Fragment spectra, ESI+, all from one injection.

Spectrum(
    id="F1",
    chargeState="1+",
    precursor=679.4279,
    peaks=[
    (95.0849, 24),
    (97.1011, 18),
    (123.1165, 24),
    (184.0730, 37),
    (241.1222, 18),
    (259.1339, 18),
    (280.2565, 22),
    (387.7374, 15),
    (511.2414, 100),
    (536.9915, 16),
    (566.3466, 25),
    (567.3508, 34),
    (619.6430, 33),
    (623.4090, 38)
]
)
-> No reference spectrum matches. No formula scored well. By mass alone: 123.1165 C9H15+, 97.1011 C7H13+, 95.0849 C7H11+. tR 3804 s.

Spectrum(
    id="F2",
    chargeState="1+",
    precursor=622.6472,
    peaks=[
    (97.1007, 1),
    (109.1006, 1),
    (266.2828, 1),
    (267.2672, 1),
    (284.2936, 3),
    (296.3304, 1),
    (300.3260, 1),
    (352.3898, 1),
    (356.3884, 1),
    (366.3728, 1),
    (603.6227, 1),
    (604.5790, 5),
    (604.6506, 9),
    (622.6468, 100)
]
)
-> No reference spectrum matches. No formula scored well. By mass alone: 109.1006 C8H13+, 97.1007 C7H13+. tR 3805 s.

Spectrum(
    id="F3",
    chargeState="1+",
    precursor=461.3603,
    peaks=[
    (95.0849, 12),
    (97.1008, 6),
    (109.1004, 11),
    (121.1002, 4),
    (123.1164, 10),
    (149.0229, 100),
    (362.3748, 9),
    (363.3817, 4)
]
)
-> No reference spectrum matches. No formula scored well. By mass alone: 123.1164 C9H15+, 109.1004 C8H13+, 95.0849 C7H11+. tR 3820 s.

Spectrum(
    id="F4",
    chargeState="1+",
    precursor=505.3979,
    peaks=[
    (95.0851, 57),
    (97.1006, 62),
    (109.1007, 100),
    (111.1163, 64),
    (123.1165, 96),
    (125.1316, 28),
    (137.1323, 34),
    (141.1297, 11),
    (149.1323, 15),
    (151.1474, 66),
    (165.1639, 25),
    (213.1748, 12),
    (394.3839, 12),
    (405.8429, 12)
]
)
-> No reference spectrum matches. No formula scored well. By mass alone: 151.1474 C11H19+, 123.1165 C9H15+, 109.1007 C8H13+. tR 3824 s.

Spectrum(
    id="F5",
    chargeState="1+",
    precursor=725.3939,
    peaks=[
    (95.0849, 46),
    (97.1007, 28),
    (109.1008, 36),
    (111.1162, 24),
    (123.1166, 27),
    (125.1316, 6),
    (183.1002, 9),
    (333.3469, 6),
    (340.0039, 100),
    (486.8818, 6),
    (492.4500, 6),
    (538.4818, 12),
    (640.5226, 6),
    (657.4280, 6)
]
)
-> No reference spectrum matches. No formula scored well. By mass alone: 109.1008 C8H13+, 97.1007 C7H13+, 95.0849 C7H11+. tR 3834 s.

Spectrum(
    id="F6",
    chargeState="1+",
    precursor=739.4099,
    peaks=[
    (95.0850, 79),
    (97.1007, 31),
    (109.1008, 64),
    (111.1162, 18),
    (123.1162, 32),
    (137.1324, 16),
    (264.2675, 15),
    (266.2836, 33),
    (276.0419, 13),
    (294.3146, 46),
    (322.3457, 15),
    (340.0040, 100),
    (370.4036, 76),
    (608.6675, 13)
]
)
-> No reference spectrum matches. No formula scored well. By mass alone: 123.1162 C9H15+, 109.1008 C8H13+, 95.0850 C7H11+. tR 3836 s.

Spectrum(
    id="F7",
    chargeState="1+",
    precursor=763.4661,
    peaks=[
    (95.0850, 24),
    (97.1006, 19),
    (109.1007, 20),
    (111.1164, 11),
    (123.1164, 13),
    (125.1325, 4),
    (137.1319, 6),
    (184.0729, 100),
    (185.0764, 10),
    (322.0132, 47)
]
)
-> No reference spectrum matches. No formula scored well. By mass alone: 109.1007 C8H13+, 97.1006 C7H13+, 95.0850 C7H11+. tR 3845 s.

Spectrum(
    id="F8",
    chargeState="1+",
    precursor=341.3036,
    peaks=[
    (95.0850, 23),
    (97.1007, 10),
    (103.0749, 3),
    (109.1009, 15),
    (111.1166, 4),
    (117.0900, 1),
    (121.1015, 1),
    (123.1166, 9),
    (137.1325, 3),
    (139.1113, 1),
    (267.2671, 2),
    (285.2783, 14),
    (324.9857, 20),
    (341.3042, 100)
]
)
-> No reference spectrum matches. No formula scored well. By mass alone: 109.1009 C8H13+, 97.1007 C7H13+, 95.0850 C7H11+. tR 3857 s.

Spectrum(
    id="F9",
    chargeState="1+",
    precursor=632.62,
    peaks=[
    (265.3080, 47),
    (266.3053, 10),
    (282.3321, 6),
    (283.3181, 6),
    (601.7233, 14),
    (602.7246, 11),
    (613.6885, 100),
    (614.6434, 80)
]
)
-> Likely inorganic or metal-containing ion. tR 3888 s.

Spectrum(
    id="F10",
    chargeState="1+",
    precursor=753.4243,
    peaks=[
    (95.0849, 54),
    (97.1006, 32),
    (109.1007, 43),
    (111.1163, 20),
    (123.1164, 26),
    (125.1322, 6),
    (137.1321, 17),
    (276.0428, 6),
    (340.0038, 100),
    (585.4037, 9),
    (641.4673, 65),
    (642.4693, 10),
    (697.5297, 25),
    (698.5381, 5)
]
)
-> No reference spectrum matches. No formula scored well. By mass alone: 109.1007 C8H13+, 97.1006 C7H13+, 95.0849 C7H11+. tR 3890 s.

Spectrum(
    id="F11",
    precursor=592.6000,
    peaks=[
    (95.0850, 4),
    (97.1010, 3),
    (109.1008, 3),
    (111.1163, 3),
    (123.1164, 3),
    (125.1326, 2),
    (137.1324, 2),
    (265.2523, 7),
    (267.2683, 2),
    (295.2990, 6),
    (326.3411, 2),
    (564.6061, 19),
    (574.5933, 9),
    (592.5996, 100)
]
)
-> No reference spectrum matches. No formula scored well. By mass alone: 123.1164 C9H15+, 111.1163 C8H15+, 95.0850 C7H11+. tR 3892 s.

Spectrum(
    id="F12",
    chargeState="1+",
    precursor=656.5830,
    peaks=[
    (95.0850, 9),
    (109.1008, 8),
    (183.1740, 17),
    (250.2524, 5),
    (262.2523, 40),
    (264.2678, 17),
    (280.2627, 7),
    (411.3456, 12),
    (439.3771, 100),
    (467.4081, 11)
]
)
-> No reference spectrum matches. No formula scored well. By mass alone: 109.1008 C8H13+, 95.0850 C7H11+. tR 3909 s.

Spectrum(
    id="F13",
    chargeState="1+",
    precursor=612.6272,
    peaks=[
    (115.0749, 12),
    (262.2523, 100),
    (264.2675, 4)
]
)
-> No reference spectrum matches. No formula scored well. By mass alone: 115.0749 C6H11O2+. tR 3919 s.

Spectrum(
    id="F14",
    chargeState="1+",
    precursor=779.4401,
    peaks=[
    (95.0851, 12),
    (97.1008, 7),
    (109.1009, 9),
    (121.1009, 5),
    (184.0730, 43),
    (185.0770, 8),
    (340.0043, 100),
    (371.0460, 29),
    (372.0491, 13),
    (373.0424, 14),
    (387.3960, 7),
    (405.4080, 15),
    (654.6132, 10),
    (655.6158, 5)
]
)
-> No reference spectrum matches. No formula scored well. By mass alone: 109.1009 C8H13+, 97.1008 C7H13+, 95.0851 C7H11+. tR 3927 s.

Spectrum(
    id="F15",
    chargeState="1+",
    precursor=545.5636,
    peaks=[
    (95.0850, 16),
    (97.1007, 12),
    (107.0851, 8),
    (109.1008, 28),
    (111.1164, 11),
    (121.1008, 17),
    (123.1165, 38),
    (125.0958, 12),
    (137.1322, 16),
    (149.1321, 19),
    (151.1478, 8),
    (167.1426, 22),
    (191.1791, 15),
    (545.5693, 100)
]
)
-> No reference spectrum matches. No formula scored well. By mass alone: 167.1426 C11H19O+, 123.1165 C9H15+, 109.1008 C8H13+. tR 3935 s.

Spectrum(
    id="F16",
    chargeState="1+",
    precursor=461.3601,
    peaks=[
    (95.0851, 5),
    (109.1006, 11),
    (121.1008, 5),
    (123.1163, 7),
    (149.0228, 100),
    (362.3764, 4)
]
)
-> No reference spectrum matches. No formula scored well. By mass alone: 123.1163 C9H15+, 109.1006 C8H13+, 95.0851 C7H11+. tR 3937 s.

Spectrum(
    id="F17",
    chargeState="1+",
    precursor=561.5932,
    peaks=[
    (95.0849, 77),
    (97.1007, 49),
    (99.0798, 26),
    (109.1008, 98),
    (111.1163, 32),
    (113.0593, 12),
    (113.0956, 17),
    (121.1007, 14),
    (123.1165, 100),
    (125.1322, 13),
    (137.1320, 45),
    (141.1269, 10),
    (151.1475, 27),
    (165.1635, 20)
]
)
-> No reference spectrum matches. No formula scored well. By mass alone: 123.1165 C9H15+, 109.1008 C8H13+, 95.0849 C7H11+. tR 3944 s.

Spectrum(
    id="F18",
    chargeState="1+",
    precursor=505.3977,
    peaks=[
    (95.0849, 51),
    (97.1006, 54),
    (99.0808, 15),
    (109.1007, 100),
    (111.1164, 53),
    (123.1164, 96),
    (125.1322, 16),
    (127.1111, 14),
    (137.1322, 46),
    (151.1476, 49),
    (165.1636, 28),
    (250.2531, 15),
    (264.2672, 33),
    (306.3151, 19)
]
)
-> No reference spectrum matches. No formula scored well. By mass alone: 123.1164 C9H15+, 109.1007 C8H13+, 97.1006 C7H13+. tR 3947 s.

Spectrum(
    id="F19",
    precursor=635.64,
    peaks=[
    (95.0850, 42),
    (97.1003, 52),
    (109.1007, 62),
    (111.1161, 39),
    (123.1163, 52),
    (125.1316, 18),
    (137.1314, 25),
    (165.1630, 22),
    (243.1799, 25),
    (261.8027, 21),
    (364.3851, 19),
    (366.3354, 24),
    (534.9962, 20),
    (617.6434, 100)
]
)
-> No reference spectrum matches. No formula scored well. By mass alone: 123.1163 C9H15+, 109.1007 C8H13+, 97.1003 C7H13+. tR 3949 s.

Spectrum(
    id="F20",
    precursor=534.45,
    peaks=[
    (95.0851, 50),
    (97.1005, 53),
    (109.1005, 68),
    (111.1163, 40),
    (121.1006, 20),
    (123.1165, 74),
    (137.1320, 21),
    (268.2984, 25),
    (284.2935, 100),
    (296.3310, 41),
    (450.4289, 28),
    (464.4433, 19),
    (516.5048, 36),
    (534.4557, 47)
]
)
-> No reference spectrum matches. No formula scored well. By mass alone: 123.1165 C9H15+, 109.1005 C8H13+, 97.1005 C7H13+. tR 3950 s.

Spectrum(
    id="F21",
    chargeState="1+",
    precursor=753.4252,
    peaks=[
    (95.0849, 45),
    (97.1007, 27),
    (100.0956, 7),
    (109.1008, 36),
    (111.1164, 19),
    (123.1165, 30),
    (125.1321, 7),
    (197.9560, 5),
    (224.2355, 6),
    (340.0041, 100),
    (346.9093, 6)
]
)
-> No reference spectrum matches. No formula scored well. By mass alone: 123.1165 C9H15+, 109.1008 C8H13+, 95.0849 C7H11+. tR 3953 s.

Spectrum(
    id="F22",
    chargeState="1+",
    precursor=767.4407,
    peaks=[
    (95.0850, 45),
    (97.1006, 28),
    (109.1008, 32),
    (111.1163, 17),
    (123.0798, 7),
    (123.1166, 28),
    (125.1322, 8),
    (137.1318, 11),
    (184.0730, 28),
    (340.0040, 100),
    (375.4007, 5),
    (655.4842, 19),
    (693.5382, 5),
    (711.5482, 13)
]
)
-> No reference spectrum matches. No formula scored well. By mass alone: 109.1008 C8H13+, 97.1006 C7H13+, 95.0850 C7H11+. tR 3953 s.

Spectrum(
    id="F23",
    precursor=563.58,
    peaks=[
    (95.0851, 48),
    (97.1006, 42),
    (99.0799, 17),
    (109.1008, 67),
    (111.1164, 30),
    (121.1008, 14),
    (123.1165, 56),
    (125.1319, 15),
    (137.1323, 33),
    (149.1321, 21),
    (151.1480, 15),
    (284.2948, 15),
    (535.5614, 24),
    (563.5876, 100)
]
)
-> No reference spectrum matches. No formula scored well. By mass alone: 123.1165 C9H15+, 109.1008 C8H13+, 95.0851 C7H11+. tR 3956 s.

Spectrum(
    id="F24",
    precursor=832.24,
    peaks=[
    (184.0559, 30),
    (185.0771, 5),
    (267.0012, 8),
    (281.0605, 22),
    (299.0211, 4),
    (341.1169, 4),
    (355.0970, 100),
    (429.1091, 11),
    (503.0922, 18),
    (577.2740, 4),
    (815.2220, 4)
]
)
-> Likely siloxane background ion. This scan alone may not settle the call. tR 3959 s.

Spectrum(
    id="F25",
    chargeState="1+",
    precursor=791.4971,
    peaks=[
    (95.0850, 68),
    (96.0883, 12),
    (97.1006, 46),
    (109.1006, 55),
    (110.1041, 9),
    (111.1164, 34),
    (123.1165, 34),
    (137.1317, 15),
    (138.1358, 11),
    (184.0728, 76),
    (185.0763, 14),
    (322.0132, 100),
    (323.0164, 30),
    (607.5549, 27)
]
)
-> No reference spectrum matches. No formula scored well. By mass alone: 109.1006 C8H13+, 97.1006 C7H13+, 95.0850 C7H11+. tR 3960 s.

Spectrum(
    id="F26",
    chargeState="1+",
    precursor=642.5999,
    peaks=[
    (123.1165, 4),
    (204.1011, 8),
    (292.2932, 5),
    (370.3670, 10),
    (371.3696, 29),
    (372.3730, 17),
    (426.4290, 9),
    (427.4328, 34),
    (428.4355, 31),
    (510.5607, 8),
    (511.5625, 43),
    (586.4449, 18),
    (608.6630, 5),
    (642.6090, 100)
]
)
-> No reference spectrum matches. No formula scored well. By mass alone: 123.1165 C9H15+. tR 3961 s.

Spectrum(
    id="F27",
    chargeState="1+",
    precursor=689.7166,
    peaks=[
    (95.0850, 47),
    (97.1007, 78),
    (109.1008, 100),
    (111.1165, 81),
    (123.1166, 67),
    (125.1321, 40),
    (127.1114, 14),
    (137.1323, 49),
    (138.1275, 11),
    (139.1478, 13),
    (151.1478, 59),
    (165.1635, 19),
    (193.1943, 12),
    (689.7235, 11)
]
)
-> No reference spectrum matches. No formula scored well. By mass alone: 111.1165 C8H15+, 109.1008 C8H13+, 97.1007 C7H13+. tR 3967 s.

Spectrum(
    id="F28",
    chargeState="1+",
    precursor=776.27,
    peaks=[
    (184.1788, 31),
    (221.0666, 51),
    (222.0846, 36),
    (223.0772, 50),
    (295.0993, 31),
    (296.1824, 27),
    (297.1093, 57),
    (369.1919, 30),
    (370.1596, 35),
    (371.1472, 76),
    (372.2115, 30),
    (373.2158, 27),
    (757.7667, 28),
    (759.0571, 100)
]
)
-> Likely siloxane background ion. This scan alone may not settle the call. tR 3975 s.

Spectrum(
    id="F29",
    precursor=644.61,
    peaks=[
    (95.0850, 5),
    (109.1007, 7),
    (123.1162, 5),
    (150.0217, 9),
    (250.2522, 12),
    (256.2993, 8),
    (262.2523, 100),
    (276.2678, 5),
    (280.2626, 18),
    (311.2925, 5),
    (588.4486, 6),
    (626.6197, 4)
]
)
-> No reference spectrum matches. No formula scored well. By mass alone: 123.1162 C9H15+, 109.1007 C8H13+, 95.0850 C7H11+. tR 3975 s.

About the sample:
Source: Homo sapiens
Mass spectrometer: LTQ Orbitrap Velos
Study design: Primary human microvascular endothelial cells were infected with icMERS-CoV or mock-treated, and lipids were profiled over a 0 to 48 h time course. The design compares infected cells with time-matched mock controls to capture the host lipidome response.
Extract: MPLEx chloroform phase (lipids)
Treatment: mock infection
Method: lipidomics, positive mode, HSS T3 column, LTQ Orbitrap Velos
Time: 12 h
Material: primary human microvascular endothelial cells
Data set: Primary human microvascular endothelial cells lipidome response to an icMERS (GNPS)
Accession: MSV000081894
